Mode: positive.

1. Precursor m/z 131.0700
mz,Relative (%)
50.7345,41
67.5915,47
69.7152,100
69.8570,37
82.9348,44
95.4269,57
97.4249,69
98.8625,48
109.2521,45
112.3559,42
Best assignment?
Best ion formula, uncertain: C6H11O3+. This ion alone may not settle the call. Some main peaks are unassigned, so the spectrum may be mixed. The spectrum may be mixed. It comes off at 0.6 min. CE 30.

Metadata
Acquired on: Thermo Scientific Q Exactive Plus
